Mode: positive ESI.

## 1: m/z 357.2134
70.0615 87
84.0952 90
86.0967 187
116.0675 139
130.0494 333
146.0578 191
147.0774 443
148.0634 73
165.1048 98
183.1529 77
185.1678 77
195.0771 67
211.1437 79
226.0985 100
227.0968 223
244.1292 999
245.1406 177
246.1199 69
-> Ion formula probably C16H29N4O5+. RT 1.7 min.
Chance of each structure for C16H28N4O5 [M+H]+: 0.19 Ile-Pro-Gln, CCC(C)C(N)C(=O)N1CCCC1C(=O)NC(CCC(N)=O)C(=O)O; 0.07 Leu-Pro-Gln, CC(C)CC(N)C(=O)N1CCCC1C(=O)NC(CCC(N)=O)C(=O)O; 0.74 something else
Peaks: 244.1292 C10H18N3O4+; 226.0985 C13H12N3O+; 211.1437 C11H19N2O2+; 195.0771 C9H11N2O3+; 147.0774 C5H11N2O3+; 130.0494 C5H8NO3+; 86.0967 C5H12N+

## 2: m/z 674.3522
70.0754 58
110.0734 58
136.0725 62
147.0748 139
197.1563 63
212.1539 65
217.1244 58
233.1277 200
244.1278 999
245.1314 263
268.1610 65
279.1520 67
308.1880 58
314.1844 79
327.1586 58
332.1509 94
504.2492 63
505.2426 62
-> Ion C30H49N7NaO9+, likely [M+Na]+ of C30H49N7O9; structure open. Likely class: Polypeptides. Another ion of the same compound would help confirm this. RT 2.3 min.
Peaks: 217.1244 C14H17O2+

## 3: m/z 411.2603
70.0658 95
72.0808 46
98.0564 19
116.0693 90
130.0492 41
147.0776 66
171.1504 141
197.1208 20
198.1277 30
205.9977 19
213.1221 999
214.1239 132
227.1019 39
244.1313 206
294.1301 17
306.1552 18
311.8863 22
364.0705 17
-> [M+H]+ of C20H34N4O5; a weak lead is CC(C)C(N)C(=O)NC(C(=O)N1CCCC1C(=O)N1CCCC1C(=O)O)C(C)C or something close to it. Likely class: Polypeptides. RT 2.0 min.
Chance of each structure for C20H34N4O5 [M+H]+: 0.69 CC(C)C(N)C(=O)NC(C(=O)N1CCCC1C(=O)N1CCCC1C(=O)O)C(C)C; 0.31 something else
Peaks: 244.1313 C10H18N3O4+; 213.1221 C10H17N2O3+; 171.1504 C9H19N2O+; 147.0776 C5H11N2O3+; 130.0492 C5H8NO3+; 72.0808 C4H10N+; 70.0658 C4H8N+

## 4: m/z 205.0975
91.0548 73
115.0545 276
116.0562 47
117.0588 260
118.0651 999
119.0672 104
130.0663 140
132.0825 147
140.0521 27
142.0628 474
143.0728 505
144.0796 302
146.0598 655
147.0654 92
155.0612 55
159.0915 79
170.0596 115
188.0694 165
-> [M+H]+ of C11H12N2O2, probably Tryptophan, NC(Cc1c[nH]c2ccccc12)C(=O)O. Likely class: Indoles and derivatives. RT 1.8 min.
Chance of each structure for C11H12N2O2 [M+H]+: 0.71 Tryptophan, NC(Cc1c[nH]c2ccccc12)C(=O)O; 0.29 something else
Peaks: 188.0694 C11H10NO2+; 170.0596 C11H8NO+; 159.0915 C10H11N2+ tryptophan immonium; 155.0612 C10H7N2+; 146.0598 C9H8NO+; 144.0796 C10H10N+; 132.0825 C9H10N+ from *Cc1c[nH]c2ccccc12; 130.0663 C9H8N+ indolylmethyl (quinolinium); 118.0651 C8H8N+ from *c1c[nH]c2ccccc12; 115.0545 C9H7+; 91.0548 C7H7+

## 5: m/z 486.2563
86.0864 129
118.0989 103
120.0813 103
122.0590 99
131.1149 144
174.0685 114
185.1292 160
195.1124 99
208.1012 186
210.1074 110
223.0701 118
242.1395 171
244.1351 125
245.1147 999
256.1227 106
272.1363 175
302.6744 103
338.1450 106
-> Ion C21H36N5O8+, likely [M+H]+ of C21H35N5O8; structure open. This scan alone may not settle the call. RT 1.8 min.
Chance of each structure for C21H35N5O8 [M+H]+: 0.08 CC(C)CC(N)C(=O)NC(CCC(N)=O)C(=O)N1CCCC1C(=O)NC(CCC(=O)O)C(=O)O (in silico); 0.05 CCC(C)C(N)C(=O)NC(CCC(N)=O)C(=O)N1CCCC1C(=O)NC(CCC(=O)O)C(=O)O (in silico); 0.87 something else
Peaks: 338.1450 C14H20N5O5+; 256.1227 C6H18N5O6+; 244.1351 C15H18NO2+; 223.0701 C10H11N2O4+; 210.1074 C6H16N3O5+; 195.1124 C10H15N2O2+; 185.1292 C9H17N2O2+; 122.0590 C7H8NO+; 120.0813 C8H10N+

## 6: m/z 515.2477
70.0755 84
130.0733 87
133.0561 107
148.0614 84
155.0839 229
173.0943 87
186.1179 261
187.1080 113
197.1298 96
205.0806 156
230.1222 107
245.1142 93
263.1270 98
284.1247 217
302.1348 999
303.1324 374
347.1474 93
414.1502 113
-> Ion C21H35N6O9+, likely [M+H]+ of C21H34N6O9; structure open. Likely class: Carboxylic acids and derivatives. This scan alone may not settle the call. RT 1.8 min.
Chance of each structure for C21H34N6O9 [M+H]+: 0.17 CC(C)C(NC(=O)C(N)CC(N)=O)C(=O)N1CCCC1C(=O)NCC(=O)NC(CCC(=O)O)C(=O)O (in silico); 0.83 something else
Peaks: 414.1502 C17H24N3O9+; 302.1348 C12H20N3O6+; 284.1247 C12H18N3O5+; 230.1222 C8H16N5O3+; 205.0806 C7H13N2O5+; 197.1298 C10H17N2O2+; 187.1080 C8H15N2O3+; 155.0839 C12H11+

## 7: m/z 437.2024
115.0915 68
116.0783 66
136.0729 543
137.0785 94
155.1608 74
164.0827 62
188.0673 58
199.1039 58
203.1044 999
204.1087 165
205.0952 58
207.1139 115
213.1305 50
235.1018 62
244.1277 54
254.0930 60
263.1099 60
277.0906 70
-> Ion C20H29N4O7+, likely [M+H]+ of C20H28N4O7; structure open. RT 1.8 min.
Chance of each structure for C20H28N4O7 [M+H]+: 0.21 CC(N)C(=O)NC(Cc1ccc(O)cc1)C(=O)N1CCCC1C(=O)NC(CO)C(=O)O (in silico); 0.79 something else
Peaks: 263.1099 C11H19O7+; 244.1277 C10H18N3O4+; 235.1018 C7H15N4O5+; 207.1139 C11H15N2O2+; 199.1039 C4H15N4O5+; 188.0673 C6H10N3O4+; 164.0827 C8H10N3O+

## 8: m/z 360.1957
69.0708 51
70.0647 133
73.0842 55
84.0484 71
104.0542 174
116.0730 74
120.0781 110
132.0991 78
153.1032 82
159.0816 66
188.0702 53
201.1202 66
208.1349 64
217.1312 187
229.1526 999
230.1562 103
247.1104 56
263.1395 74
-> Ion formula probably C16H30N3O4S+. RT 2.4 min.
Chance of each structure for C16H29N3O4S [M+H]+: 0.21 Met-Pro-Ile, CCC(C)C(NC(=O)C1CCCN1C(=O)C(N)CCSC)C(=O)O; 0.14 Met-Ile-Pro, CCC(C)C(NC(=O)C(N)CCSC)C(=O)N1CCCC1C(=O)O; 0.06 Met-Leu-Pro, CSCCC(N)C(=O)NC(CC(C)C)C(=O)N1CCCC1C(=O)O; 0.05 Met-Pro-Leu, CSCCC(N)C(=O)N1CCCC1C(=O)NC(CC(C)C)C(=O)O; 0.05 CSCCC(N)C(=O)N1CCC(C(=O)NC(C(=O)O)C(C)C)CC1; 0.49 something else
Peaks: 247.1104 C10H19N2O3S+; 229.1526 C11H21N2O3+; 188.0702 C11H10NO2+; 159.0816 C11H11O+; 153.1032 C8H13N2O+; 104.0542 C4H10NS+; 70.0647 C4H8N+; 69.0708 C5H9+

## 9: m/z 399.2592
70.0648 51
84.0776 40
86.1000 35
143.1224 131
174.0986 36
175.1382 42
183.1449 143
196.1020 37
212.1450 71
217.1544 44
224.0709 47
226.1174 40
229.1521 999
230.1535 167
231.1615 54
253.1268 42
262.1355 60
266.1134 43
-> Ion C19H35N4O5+, likely [M+H]+ of C19H34N4O5; structure open. RT 2.4 min.
Chance of each structure for C19H34N4O5 [M+H]+: 0.15 CCC(C)C(NC(=O)C1CCCN1C(=O)C(NC(=O)C(C)N)C(C)C)C(=O)O; 0.85 something else
Peaks: 253.1268 C11H17N4O3+; 229.1521 C11H21N2O3+; 217.1544 C10H21N2O3+; 212.1450 C15H18N+; 70.0648 C4H8N+

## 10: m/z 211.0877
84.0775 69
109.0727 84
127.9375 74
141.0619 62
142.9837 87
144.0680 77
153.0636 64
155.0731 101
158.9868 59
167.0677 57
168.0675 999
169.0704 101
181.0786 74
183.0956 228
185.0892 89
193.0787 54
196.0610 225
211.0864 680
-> Ion C13H11N2O+, likely [M+H]+ of C13H10N2O; structure open. This scan alone may not settle the call. RT 1.0 min.

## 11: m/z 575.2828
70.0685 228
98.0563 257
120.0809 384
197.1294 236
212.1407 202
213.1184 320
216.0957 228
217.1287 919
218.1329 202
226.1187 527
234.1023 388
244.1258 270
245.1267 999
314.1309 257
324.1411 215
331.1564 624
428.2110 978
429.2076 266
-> Ion formula probably C27H39N6O8+. RT 2.0 min.
Chance of each structure for C27H38N6O8 [M+H]+: 0.22 NC(=O)CCC(NC(=O)C1CCCN1C(=O)C1CCCN1C(=O)C(N)Cc1ccccc1)C(=O)NC(CO)C(=O)O; 0.78 something else
Peaks: 244.1258 C5H18N5O6+; 234.1023 C15H12N3+; 226.1187 C10H16N3O3+; 217.1287 C8H17N4O3+; 213.1184 C5H17N4O5+; 197.1294 C10H17N2O2+; 120.0809 C8H10N+

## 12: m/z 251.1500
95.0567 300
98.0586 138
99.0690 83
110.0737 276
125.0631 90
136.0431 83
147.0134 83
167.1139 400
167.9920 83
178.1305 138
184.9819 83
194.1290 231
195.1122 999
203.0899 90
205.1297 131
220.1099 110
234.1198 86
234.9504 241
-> Ion C12H19N4O2+, likely [M+H]+ of C12H18N4O2; structure open. Likely class: Carboxylic acids and derivatives. This scan alone may not settle the call. RT 0.6 min.
Chance of each structure for C12H18N4O2 [M+H]+: 0.30 Cyclo(histidyl-leucyl), CC(C)CC1NC(=O)C(Cc2cnc[nH]2)NC1=O; 0.70 something else
Peaks: 220.1099 C11H14N3O2+; 195.1122 C10H15N2O2+; 194.1290 C10H16N3O+

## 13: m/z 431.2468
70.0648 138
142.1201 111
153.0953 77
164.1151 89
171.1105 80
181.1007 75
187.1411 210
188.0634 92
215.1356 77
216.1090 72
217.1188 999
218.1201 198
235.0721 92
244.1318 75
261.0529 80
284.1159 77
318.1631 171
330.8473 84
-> Ion formula probably C19H35N4O7+. This scan alone may not settle the call. RT 1.7 min.
Peaks: 318.1631 C13H24N3O6+; 244.1318 C10H18N3O4+; 235.0721 C11H11N2O4+; 217.1188 C9H17N2O4+; 181.1007 C14H13+; 70.0648 C4H8N+

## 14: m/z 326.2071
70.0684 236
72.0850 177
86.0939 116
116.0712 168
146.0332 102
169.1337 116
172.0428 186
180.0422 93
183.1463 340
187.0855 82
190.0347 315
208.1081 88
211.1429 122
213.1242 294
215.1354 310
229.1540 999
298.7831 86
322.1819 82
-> Ion formula probably C16H28N3O4+. RT 2.2 min.
Chance of each structure for C16H27N3O4 [M+H]+: 0.19 Ile-Pro-Pro, CCC(C)C(N)C(=O)N1CCCC1C(=O)N1CCCC1C(=O)O; 0.16 Pro-Ile-Pro, CCC(C)C(NC(=O)C1CCCN1)C(=O)N1CCCC1C(=O)O; 0.09 Leu-Pro-Pro, CC(C)CC(N)C(=O)N1CCCC1C(=O)N1CCCC1C(=O)O; 0.07 Pro-Leu-Pro, CC(C)CC(NC(=O)C1CCCN1)C(=O)N1CCCC1C(=O)O; 0.07 CC(C)C(NC(=O)C1CCN(C(=O)C2CCCN2)CC1)C(=O)O; 0.42 something else
Peaks: 229.1540 C11H21N2O3+; 213.1242 C10H17N2O3+; 211.1429 C11H19N2O2+; 208.1081 C10H14N3O2+; 169.1337 C9H17N2O+; 146.0332 C7H4N3O+; 116.0712 C5H10NO2+

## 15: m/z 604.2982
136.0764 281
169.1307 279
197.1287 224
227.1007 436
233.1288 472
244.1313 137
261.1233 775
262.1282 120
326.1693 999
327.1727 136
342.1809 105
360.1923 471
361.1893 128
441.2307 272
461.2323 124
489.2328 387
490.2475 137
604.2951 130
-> [M+H]+ of C29H41N5O9; probably beta-casochemotide-1, CC(C)C(NC(=O)C1CCCN1C(=O)C(N)Cc1ccc(O)cc1)C(=O)NC(CCC(=O)O)C(=O)N1CCCC1C(=O)O or a near isomer. Likely class: Polypeptides. RT 2.3 min.
Chance of each structure for C29H41N5O9 [M+H]+: 0.72 beta-casochemotide-1, CC(C)C(NC(=O)C1CCCN1C(=O)C(N)Cc1ccc(O)cc1)C(=O)NC(CCC(=O)O)C(=O)N1CCCC1C(=O)O; 0.28 something else
Peaks: 604.2951 C29H42N5O9+ precursor; 489.2328 C24H33N4O7+; 461.2323 C24H33N2O7+; 261.1233 C14H17N2O3+; 233.1288 C13H17N2O2+; 197.1287 C10H17N2O2+; 136.0764 C8H10NO+

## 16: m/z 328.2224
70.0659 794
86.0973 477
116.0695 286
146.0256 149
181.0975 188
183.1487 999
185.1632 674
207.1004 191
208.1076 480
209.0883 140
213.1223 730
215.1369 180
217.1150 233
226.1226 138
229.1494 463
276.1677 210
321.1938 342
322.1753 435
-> Ion formula probably C16H30N3O4+. This scan alone may not settle the call. RT 2.2 min.
Chance of each structure for C16H29N3O4 [M+H]+: 0.12 CCC(C)C(NC(=O)C1CCCN1C(=O)C(N)C(C)C)C(=O)O; 0.10 Diprotin B, CC(C)CC(NC(=O)C1CCCN1C(=O)C(N)C(C)C)C(=O)O; 0.05 Ile-Pro-Val, CCC(C)C(N)C(=O)N1CCCC1C(=O)NC(C(=O)O)C(C)C; 0.73 something else
Peaks: 276.1677 C15H22N3O2+; 215.1369 C10H19N2O3+; 213.1223 C10H17N2O3+; 185.1632 C10H21N2O+; 183.1487 C10H19N2O+; 181.0975 C9H13N2O2+; 116.0695 C5H10NO2+; 86.0973 C5H12N+; 70.0659 C4H8N+

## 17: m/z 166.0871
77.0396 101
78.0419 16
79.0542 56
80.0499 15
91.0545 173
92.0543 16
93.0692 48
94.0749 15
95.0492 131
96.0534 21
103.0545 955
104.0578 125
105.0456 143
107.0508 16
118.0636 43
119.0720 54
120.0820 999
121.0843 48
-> Tentatively Phenylalanine, NC(Cc1ccccc1)C(=O)O (C9H11NO2, [M+H]+). This scan alone may not settle the call. RT 0.7 min.
Chance of each structure for C9H11NO2 [M+H]+: 0.57 Phenylalanine, NC(Cc1ccccc1)C(=O)O; 0.43 something else
Peaks: 120.0820 C8H10N+; 118.0636 C8H8N+; 103.0545 C8H7+; 95.0492 C6H7O+; 93.0692 C7H9+; 91.0545 C7H7+; 79.0542 C6H7+; 77.0396 C6H5+

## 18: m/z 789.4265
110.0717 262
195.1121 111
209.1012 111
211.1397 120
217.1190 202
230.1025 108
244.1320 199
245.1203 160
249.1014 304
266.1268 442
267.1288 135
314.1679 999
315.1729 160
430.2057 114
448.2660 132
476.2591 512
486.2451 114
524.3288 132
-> Ion C36H57N10O10+, likely [M+H]+ of C36H56N10O10; structure open. This scan alone may not settle the call. RT 2.3 min.
Peaks: 249.1014 C16H13N2O+; 110.0717 C5H8N3+

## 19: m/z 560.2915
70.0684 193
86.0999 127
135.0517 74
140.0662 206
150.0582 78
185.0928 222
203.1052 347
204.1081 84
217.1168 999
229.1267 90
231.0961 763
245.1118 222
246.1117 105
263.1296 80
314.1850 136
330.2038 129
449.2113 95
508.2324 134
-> Ion C24H42N5O10+, likely [M+H]+ of C24H41N5O10; structure open. Likely class: Polypeptides. This scan alone may not settle the call. RT 2.2 min.
Chance of each structure for C24H41N5O10 [M+H]+: 0.11 CCC(C)C(NC(=O)C(CCC(=O)O)NC(=O)C(N)C(C)O)C(=O)N1CCCC1C(=O)NC(C(=O)O)C(C)O (in silico); 0.07 CC(C)CC(NC(=O)C(CCC(=O)O)NC(=O)C(N)C(C)O)C(=O)N1CCCC1C(=O)NC(C(=O)O)C(C)O (in silico); 0.82 something else
Peaks: 449.2113 C19H33N2O10+; 314.1850 C13H24N5O4+; 246.1117 C14H16NO3+; 229.1267 C9H17N4O3+; 185.0928 C8H13N2O3+

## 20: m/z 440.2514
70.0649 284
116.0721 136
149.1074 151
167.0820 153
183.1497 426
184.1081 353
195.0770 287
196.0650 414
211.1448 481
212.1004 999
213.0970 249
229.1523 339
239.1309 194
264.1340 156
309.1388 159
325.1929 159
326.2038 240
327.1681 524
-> Ion C20H34N5O6+, likely [M+H]+ of C20H33N5O6; structure open. This scan alone may not settle the call. RT 2.1 min.
Chance of each structure for C20H33N5O6 [M+H]+: 0.05 CCC(C)C(N)C(=O)N1CCCC1C(=O)NC(CC(N)=O)C(=O)N1CCCC1C(=O)O (in silico); 0.05 CC(C)CC(N)C(=O)N1CCCC1C(=O)NC(CC(N)=O)C(=O)N1CCCC1C(=O)O (in silico); 0.90 something else
Peaks: 264.1340 C13H18N3O3+; 239.1309 C14H15N4+; 229.1523 C11H21N2O3+; 213.0970 C8H13N4O3+; 211.1448 C11H19N2O2+; 195.0770 C9H11N2O3+; 184.1081 C8H14N3O2+; 183.1497 C10H19N2O+; 167.0820 C8H11N2O2+; 149.1074 C9H13N2+; 116.0721 C5H10NO2+; 70.0649 C4H8N+

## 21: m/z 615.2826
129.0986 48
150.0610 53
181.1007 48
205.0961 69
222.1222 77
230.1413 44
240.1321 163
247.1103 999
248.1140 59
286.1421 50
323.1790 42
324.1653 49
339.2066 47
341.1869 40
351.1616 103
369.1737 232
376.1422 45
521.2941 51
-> Ion C26H43N6O9S+, likely [M+H]+ of C26H42N6O9S; structure open. This scan alone may not settle the call. RT 2.0 min.
Chance of each structure for C26H42N6O9S [M+H]+: 0.18 CSCCC(NC(=O)C1CCCN1C(=O)C(CCC(=O)O)NC(=O)C(CCCCN)NC(=O)C1CCC(=O)N1)C(=O)O (in silico); 0.82 something else
Peaks: 205.0961 C11H13N2O2+

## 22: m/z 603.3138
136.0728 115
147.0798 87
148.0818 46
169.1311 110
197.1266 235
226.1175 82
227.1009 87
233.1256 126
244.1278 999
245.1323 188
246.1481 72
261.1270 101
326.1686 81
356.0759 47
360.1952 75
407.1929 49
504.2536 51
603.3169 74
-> [M+H]+ of C29H42N6O8; probably CC(C)C(N)C(=O)N1CCCC1C(=O)NC(Cc1ccc(O)cc1)C(=O)N1CCCC1C(=O)NC(CCC(N)=O)C(=O)O or a near isomer. Likely class: Polypeptides. RT 2.1 min.
Chance of each structure for C29H42N6O8 [M+H]+: 0.75 CC(C)C(N)C(=O)N1CCCC1C(=O)NC(Cc1ccc(O)cc1)C(=O)N1CCCC1C(=O)NC(CCC(N)=O)C(=O)O; 0.25 something else
Peaks: 603.3169 C29H43N6O8+ precursor; 356.0759 C18H14NO7+; 261.1270 C19H17O+; 246.1481 C15H20NO2+; 226.1175 C10H16N3O3+; 147.0798 C10H11O+

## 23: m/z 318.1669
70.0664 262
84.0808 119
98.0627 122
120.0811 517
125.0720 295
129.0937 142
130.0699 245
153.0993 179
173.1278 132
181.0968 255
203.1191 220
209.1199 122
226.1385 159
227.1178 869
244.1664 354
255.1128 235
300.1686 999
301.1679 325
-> Ion formula probably C13H24N3O6+. This spectrum alone may not be enough to confirm it. RT 2.2 min.
Chance of each structure for C13H23N3O6 [M+H]+: 0.08 Leu-Asp-Ala, CC(C)CC(N)C(=O)NC(CC(=O)O)C(=O)NC(C)C(=O)O; 0.05 Ile-Asp-Ala, CCC(C)C(N)C(=O)NC(CC(=O)O)C(=O)NC(C)C(=O)O; 0.87 something else
Peaks: 244.1664 C11H22N3O3+; 226.1385 C7H20N3O5+; 203.1191 C12H15N2O+; 181.0968 C9H13N2O2+; 173.1278 C8H17N2O2+; 125.0720 C6H9N2O+; 120.0811 C8H10N+; 84.0808 C5H10N+; 70.0664 C4H8N+

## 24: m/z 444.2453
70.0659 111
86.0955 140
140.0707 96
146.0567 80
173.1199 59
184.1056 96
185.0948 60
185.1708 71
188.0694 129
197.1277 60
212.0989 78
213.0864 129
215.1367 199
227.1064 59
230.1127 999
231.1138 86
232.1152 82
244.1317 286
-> Ion C19H34N5O7+, likely [M+H]+ of C19H33N5O7; structure open. This scan alone may not settle the call. RT 1.8 min.
Chance of each structure for C19H33N5O7 [M+H]+: 0.10 CC(C)C(NC(=O)C1CCCN1C(=O)C(NC(=O)C(N)CCC(N)=O)C(C)O)C(=O)O (in silico); 0.90 something else
Peaks: 230.1127 C9H16N3O4+; 227.1064 C15H15O2+; 213.0864 C9H13N2O4+; 197.1277 C10H17N2O2+; 188.0694 C11H10NO2+; 146.0567 C4H8N3O3+; 140.0707 C7H10NO2+; 86.0955 C5H12N+; 70.0659 C4H8N+

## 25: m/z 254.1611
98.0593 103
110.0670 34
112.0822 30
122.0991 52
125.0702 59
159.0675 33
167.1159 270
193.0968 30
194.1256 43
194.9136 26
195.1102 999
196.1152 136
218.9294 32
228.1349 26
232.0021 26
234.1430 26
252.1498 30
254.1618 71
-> [M+H]+ of C11H19N5O2; a weak lead is Verpacamide A, NC(N)=NCCCC1NC(=O)C2CCCN2C1=O or something close to it. Likely class: Carboxylic acids and derivatives. RT 0.6 min.
Chance of each structure for C11H19N5O2 [M+H]+: 0.65 Verpacamide A, NC(N)=NCCCC1NC(=O)C2CCCN2C1=O; 0.35 something else
Peaks: 254.1618 C11H20N5O2+ precursor; 125.0702 C6H9N2O+; 98.0593 C5H8NO+

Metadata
Sample origin: Pseudomonas aeruginosa
MS platform: microTOF LC
Extract: ethyl acetate/methanol
Genotype: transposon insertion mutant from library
Strain: PA14
Dataset: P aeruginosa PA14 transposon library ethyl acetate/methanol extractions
Tags: proteomics
